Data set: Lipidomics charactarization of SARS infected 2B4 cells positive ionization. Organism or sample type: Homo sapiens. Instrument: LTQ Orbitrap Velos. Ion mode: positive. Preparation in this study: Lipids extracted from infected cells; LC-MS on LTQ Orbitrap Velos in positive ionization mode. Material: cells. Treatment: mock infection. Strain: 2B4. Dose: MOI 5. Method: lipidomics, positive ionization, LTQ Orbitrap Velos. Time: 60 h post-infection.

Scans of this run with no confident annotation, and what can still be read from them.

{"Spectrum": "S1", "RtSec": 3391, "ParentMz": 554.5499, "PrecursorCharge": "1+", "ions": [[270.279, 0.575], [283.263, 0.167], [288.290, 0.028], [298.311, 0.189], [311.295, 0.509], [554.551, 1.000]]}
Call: Ion formula probably C35H72NO3+. A better scan would help confirm this.
Assigned peaks: 270.279: C17H36NO+; 283.263: C18H35O2+; 288.290: C17H38NO2+; 298.311: C19H40NO+; 311.295: C20H39O2+; 554.551: C35H72NO3+ precursor

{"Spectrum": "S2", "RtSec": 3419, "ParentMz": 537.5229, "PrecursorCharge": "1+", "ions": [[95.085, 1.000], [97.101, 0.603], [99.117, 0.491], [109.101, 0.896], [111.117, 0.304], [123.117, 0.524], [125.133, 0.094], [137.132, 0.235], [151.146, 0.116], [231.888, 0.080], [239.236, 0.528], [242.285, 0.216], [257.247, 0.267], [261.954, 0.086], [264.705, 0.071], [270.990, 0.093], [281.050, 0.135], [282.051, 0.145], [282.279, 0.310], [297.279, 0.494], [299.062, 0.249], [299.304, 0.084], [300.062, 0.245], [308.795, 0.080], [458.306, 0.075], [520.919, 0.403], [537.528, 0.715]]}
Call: Fragments with one fitting formula: 137.132 C10H17+, 125.133 C9H17+, 123.117 C9H15+, 111.117 C8H15+, 109.101 C8H13+, 99.117 C7H15+, 97.101 C7H13+, 95.085 C7H11+. No confident formula. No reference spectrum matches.

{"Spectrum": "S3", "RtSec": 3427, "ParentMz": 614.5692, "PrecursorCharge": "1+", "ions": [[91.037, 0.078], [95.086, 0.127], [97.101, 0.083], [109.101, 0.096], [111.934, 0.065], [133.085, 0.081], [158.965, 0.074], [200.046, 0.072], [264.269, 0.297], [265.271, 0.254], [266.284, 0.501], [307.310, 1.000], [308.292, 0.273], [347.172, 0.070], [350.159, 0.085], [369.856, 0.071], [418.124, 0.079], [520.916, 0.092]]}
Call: Ion formula probably C37H76NO5+. A better scan would help confirm this.

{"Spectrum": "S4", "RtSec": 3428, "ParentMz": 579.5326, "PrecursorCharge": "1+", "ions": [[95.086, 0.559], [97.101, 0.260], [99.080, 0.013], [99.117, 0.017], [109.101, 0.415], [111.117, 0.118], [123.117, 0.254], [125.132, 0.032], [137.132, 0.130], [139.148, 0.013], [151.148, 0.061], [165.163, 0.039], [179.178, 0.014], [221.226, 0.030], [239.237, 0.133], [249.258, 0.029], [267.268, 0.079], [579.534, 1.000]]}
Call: Ion formula probably C37H71O4+.
Assigned peaks: 95.086: C7H11+; 97.101: C7H13+; 109.101: C8H13+; 111.117: C8H15+; 123.117: C9H15+; 125.132: C9H17+; 137.132: C10H17+; 151.148: C11H19+; 165.163: C12H21+; 221.226: C16H29+; 239.237: C16H31O+; 249.258: C18H33+; 267.268: C18H35O+; 579.534: C37H71O4+ precursor

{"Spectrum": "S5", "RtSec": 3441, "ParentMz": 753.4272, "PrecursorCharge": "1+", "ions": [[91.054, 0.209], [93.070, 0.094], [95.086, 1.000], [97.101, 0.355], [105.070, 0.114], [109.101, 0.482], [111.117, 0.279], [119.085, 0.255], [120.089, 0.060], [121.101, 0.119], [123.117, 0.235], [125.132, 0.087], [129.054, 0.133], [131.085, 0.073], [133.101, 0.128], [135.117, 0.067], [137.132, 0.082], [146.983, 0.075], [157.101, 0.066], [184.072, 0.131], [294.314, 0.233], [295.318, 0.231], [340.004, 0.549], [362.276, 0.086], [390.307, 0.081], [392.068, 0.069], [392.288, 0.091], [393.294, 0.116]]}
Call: Fragments with one fitting formula: 157.101 C12H13+, 137.132 C10H17+, 135.117 C10H15+, 133.101 C10H13+, 131.085 C10H11+, 125.132 C9H17+, 123.117 C9H15+, 121.101 C9H13+, 119.085 C9H11+, 111.117 C8H15+, 109.101 C8H13+, 105.070 C8H9+, 97.101 C7H13+, 95.086 C7H11+, 93.070 C7H9+, 91.054 C7H7+. No confident formula. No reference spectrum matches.

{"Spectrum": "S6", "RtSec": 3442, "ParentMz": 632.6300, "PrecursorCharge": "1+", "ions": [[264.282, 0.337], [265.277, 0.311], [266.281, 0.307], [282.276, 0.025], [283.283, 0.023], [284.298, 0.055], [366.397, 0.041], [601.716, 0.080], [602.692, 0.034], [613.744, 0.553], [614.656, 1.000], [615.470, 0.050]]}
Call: Ion formula probably C42H82NO2+. A better scan would help confirm this. Some main peaks are unassigned, so the spectrum may be mixed.

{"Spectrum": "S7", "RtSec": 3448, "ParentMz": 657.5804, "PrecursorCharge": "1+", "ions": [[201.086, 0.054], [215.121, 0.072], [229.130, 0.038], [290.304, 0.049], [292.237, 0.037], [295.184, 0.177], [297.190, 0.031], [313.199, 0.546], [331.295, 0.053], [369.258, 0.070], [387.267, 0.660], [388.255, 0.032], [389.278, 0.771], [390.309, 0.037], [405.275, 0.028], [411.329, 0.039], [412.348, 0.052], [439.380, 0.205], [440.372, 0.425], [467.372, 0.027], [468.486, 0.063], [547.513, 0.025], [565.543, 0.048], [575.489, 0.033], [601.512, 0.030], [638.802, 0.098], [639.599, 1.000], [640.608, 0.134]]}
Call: The ion is C43H77O4+. A better scan would help confirm this. Some main peaks are unassigned, so the spectrum may be mixed.

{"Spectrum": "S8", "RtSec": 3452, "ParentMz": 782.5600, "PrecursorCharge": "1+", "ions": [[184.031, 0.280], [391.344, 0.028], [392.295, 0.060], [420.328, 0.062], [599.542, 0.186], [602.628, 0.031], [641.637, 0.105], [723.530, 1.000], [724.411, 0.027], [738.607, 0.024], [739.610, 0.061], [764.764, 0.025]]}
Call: Tentatively the lipid PC 34:1 (C42H82NO8P, [M+Na]+). A better scan would help confirm this.
Assigned peaks: 392.295: C27H38NO+; 420.328: C29H42NO+; 599.542: C40H71O3+ loss of C2H11NNaO5P

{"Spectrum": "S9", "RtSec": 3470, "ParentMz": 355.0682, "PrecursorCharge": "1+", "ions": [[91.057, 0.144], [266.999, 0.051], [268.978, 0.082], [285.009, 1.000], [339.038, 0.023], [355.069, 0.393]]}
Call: Likely siloxane background ion.

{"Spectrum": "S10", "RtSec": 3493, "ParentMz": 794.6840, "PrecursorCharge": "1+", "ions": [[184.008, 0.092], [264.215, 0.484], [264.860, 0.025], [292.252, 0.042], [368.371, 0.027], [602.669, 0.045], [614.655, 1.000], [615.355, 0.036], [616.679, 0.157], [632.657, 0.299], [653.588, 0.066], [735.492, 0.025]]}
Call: The ion is C48H92NO7+. A better scan would help confirm this.

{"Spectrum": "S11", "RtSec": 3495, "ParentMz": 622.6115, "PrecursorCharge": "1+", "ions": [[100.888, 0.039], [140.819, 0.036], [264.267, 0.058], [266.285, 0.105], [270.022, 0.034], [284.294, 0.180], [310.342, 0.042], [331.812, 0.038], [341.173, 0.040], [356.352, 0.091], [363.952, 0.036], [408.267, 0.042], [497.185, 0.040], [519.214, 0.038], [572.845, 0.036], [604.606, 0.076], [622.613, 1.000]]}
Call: Probably Cer 40:1;O2, C40H79NO3, as [M+H]+.

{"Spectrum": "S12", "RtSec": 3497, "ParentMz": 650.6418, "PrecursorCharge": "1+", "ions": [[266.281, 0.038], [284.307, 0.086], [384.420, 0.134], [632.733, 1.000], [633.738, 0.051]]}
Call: The ion is C42H84NO3+. A better scan would help confirm this.

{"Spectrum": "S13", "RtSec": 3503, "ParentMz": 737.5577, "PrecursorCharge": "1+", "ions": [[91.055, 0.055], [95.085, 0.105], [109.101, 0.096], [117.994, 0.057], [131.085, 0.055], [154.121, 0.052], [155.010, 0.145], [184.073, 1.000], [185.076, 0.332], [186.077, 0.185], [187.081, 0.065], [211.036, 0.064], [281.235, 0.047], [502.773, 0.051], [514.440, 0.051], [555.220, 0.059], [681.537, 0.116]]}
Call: Probably SM 37:5;O2, C42H77N2O6P, as [M+H]+.
Assigned peaks: 91.055: C7H7+; 95.085: C7H11+; 109.101: C8H13+; 131.085: C10H11+; 155.010: C3H8O5P+; 184.073: C5H15NO4P+

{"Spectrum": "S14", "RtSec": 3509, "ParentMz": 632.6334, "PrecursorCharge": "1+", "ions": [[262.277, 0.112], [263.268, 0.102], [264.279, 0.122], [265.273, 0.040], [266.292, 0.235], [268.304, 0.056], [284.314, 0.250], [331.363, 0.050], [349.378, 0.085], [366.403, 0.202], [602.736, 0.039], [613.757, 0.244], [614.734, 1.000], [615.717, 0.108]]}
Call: The ion is C42H82NO2+. A better scan would help confirm this.

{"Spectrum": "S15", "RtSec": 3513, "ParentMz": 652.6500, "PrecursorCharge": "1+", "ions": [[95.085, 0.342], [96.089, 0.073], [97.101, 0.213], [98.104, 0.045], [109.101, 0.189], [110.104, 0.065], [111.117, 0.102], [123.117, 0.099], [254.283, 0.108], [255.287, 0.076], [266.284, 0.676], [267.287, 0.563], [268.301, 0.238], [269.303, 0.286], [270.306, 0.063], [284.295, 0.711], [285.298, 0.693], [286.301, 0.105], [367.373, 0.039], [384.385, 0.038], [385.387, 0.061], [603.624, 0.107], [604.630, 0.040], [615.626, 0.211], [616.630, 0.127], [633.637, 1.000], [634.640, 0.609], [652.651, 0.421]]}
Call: Ion formula probably C42H84NO3+. What was isolated is the M+2 isotope of that ion.

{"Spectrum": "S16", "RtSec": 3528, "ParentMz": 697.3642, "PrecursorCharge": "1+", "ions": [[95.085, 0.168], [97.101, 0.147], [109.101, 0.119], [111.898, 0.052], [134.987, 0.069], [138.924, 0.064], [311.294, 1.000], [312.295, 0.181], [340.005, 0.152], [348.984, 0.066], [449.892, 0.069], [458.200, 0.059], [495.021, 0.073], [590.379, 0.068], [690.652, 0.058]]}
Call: Fragments with one fitting formula: 109.101 C8H13+, 97.101 C7H13+, 95.085 C7H11+. Tentative formulas, best first: C36H54N2NaO10+ 0.12. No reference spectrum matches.

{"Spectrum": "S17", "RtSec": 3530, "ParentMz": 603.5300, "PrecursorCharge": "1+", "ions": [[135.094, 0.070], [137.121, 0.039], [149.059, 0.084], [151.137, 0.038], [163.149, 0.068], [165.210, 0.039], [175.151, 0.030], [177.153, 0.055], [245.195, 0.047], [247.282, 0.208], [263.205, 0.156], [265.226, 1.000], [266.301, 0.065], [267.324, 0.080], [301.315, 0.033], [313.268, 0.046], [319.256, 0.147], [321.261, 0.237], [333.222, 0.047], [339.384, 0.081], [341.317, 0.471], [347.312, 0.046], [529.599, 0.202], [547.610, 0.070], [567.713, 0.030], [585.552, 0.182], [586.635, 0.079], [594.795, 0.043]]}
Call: The ion is C39H71O4+. A better scan would help confirm this.

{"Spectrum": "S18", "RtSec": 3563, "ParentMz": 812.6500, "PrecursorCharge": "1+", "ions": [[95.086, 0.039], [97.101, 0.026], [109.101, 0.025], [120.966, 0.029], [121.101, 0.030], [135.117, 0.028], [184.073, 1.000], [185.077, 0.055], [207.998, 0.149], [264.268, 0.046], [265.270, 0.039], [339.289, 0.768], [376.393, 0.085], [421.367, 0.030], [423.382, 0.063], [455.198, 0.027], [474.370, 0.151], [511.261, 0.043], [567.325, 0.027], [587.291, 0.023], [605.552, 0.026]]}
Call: Ion formula probably C47H91NO7P+. Class: Glycerophospholipids.
Assigned peaks: 184.073: C5H15NO4P+; 264.268: C18H34N+; 339.289: C21H39O3+; 376.393: C26H50N+; 423.382: C27H51O3+; 474.370: C26H53NO4P+

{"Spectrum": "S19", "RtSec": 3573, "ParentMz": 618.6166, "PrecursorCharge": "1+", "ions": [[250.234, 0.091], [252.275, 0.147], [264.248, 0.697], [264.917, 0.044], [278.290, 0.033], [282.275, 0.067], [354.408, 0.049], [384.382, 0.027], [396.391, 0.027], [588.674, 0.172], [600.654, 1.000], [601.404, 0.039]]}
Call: The ion is C41H80NO2+. A better scan would help confirm this. Some main peaks are unassigned, so the spectrum may be mixed.
